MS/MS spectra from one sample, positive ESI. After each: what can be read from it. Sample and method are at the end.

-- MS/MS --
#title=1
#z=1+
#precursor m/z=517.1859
298.117:4
297.110:12 C18H17O4+
286.116:5
285.111:15 C17H17O4+
267.101:2
265.085:6 C17H13O3+
161.060:4 C10H9O2+
149.059:7 C9H9O2+
138.063:11
137.059:100 C8H9O2+
Result: Best ion formula, uncertain: C30H29O8+. Another ion of the same compound would help confirm this. Confidence 0.77. Elutes at 9.2 min.

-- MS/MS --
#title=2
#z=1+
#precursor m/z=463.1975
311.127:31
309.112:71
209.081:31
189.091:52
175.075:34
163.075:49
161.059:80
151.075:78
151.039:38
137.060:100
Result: Candidate ion formulas, none certain: C25H27N4O5+ 0.21. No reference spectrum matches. Elutes at 9.1 min.

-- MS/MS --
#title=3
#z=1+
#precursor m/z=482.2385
361.164:36 C20H25O6+
360.156:28 C20H24O6+•
317.138:27 C18H21O5+
285.112:42
207.102:26 C12H15O3+
189.091:100 C12H13O2+
181.086:89 C10H13O3+
167.070:45 C9H11O3+
161.060:19 C10H9O2+
137.060:87 C8H9O2+
Result: Tentatively COc1cc(C2Oc3c(OC)cc(CCCO)cc3C2CO)cc(OC)c1OC(CO)CO or a related isomer (C24H32O9, [M+NH4]+). Confidence 0.50. Elutes at 9.2 min.
Ranked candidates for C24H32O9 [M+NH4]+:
COc1cc(C2Oc3c(OC)cc(CCCO)cc3C2CO)cc(OC)c1OC(CO)CO, p=0.24
not listed, p=0.76

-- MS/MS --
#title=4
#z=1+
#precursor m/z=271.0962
271.096:49 precursor
242.093:14 C15H14O3+•
239.071:16 C15H11O3+ loss of CH4O
221.060:23 C15H9O2+ loss of CH6O2
211.075:100 C14H11O2+ loss of C2H4O2
193.064:19 C14H9O+ loss of C2H6O3
183.080:78 C13H11O+ loss of C3H4O3
165.070:61 C13H9+
153.070:14 C12H9+
119.049:18 C8H7O+
Result: Tentatively COc1cc(C=Cc2ccc(O)c(C=O)c2)ccc1O or a related isomer (C16H14O4, [M+H]+). Likely class: Stilbenes. Confidence 0.50. Elutes at 9.2 min.
Ranked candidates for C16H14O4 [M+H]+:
COc1cc(C=Cc2ccc(O)c(C=O)c2)ccc1O, p=0.12
COc1cc(C=Cc2ccc(O)cc2)cc(C=O)c1O (in silico), p=0.05
not listed, p=0.83

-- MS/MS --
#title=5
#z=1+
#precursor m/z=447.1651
234.086:6
203.071:23 C12H11O3+
191.070:7 C11H11O3+
179.070:100 C10H11O3+
177.054:9 C10H9O3+
167.070:8 C9H11O3+
161.060:48 C10H9O2+
149.060:6 C9H9O2+
147.044:39 C9H7O2+
137.060:15 C8H9O2+
Result: Best ion formula, uncertain: C23H27O9+. Confidence 0.87. Elutes at 9.5 min.

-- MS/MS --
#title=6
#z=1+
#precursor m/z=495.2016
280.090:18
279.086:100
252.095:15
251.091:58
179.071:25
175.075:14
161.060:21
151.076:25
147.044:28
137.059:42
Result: Candidate ion formulas, none certain: C23H36NaO8S+ 0.19. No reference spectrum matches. Elutes at 9.3 min.

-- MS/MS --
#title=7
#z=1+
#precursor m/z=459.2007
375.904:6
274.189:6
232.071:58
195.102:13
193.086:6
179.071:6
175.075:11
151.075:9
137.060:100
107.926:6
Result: Candidate ion formulas, none certain: C23H32NaO8+ 0.11. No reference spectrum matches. Elutes at 9.1 min.

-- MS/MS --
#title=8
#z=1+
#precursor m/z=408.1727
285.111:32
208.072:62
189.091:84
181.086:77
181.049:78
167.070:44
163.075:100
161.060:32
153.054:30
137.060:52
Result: No formula scored well. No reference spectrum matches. Elutes at 9.5 min.

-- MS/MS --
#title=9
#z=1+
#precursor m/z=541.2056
299.090:23 C17H15O5+
295.094:28
193.086:15 C11H13O3+
189.091:14 C12H13O2+
167.070:39 C9H11O3+
163.075:16 C10H11O2+
161.060:13 C10H9O2+
153.054:59 C8H9O3+
151.076:15 C9H11O2+
137.060:100 C8H9O2+
Result: Best ion formula, uncertain: C29H33O10+. Confidence 0.83. Elutes at 9.3 min.

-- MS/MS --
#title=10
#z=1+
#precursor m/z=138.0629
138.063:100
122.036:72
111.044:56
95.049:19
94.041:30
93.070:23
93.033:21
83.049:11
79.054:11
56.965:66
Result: No formula scored well. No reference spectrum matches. Elutes at 9.2 min.

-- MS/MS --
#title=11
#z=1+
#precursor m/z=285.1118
285.112:30 precursor
254.091:6
253.086:100 C16H13O3+ loss of CH4O
225.091:32 C15H13O2+ loss of C2H4O2
221.061:10
161.096:7 C11H13O+
161.059:12 C10H9O2+
121.029:6
99.044:6 C5H7O2+
98.984:9
Result: Ion formula C17H17O4+; adduct and structure open. A better scan would help confirm this. Confidence 0.97. Elutes at 9.2 min.
Ranked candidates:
guaiacyl chalcone, COc1cc(C=CC(O)c2ccc(O)c(OC)c2)ccc1O as [M+H-H2O]+, p=0.09
COC(=O)C(=Cc1ccc(O)c(OC)c1)c1ccccc1 as [M+H]+ (in silico), p=0.03
not listed, p=0.88

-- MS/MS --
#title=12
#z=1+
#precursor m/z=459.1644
368.124:44 C21H20O6+•
367.117:53 C21H19O6+ loss of C3H8O3
355.116:31 C20H19O6+
336.097:27
335.089:70
323.092:25 C19H15O5+
307.095:25 C19H15O4+
234.086:100
203.071:30 C12H11O3+
167.070:54 C9H11O3+
Result: Ion formula C24H27O9+; adduct and structure open. Confidence 0.92. Elutes at 9.5 min.

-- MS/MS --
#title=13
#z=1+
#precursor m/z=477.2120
311.127:10 C19H19O4+
287.128:10 C17H19O4+
195.101:20 C11H15O3+
189.091:17 C12H13O2+
175.075:25 C11H11O2+
163.075:14 C10H11O2+
151.075:37 C9H11O2+
137.059:100 C8H9O2+
85.028:15 C4H5O2+
71.049:15 C4H7O+
Result: Ion C25H33O9+, likely [M+H]+ of C25H32O9; structure open. Confidence 0.83. Elutes at 9.1 min.

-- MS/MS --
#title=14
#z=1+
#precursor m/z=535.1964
340.130:19 C20H20O5+•
310.118:23 C19H18O4+•
297.112:18 C18H17O4+
215.070:22 C13H11O3+
203.070:100 C12H11O3+
185.059:19 C12H9O2+
179.070:24 C10H11O3+
175.075:19 C11H11O2+
161.059:26 C10H9O2+
137.059:61 C8H9O2+
Result: Best ion formula, uncertain: C30H31O9+. Confidence 0.81. Elutes at 9.2 min.
Ranked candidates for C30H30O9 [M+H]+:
COc1cc(C2Oc3c(OC)cc(C4Oc5c(OC)cc(C=CC=O)cc5C4CO)cc3C2CO)ccc1O, p=0.20
not listed, p=0.80

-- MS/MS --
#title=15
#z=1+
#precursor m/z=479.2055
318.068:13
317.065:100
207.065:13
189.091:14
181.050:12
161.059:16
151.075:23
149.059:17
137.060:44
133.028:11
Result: Candidate ion formulas, none certain: C28H31O7+ 0.70. Under C28H31O7+: assigned ions: 317.065 C16H13O7+, 207.065 C11H11O4+, 189.091 C12H13O2+, 181.050 C9H9O4+, 161.059 C10H9O2+, 151.075 C9H11O2+, 149.059 C9H9O2+, 137.060 C8H9O2+, 133.028 C8H5O2+. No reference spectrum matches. Elutes at 9.5 min.

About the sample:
Listed for the study as a whole: Bacteria, Fungi
Instrument: Q Exactive Plus
Material: wood shavings extract
Extract: 50% methanol soak
Method: reverse phase LC-MS/MS, Q Exactive Plus
Dataset: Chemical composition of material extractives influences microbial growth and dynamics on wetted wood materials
Keywords: metabolomics, built environment, wood
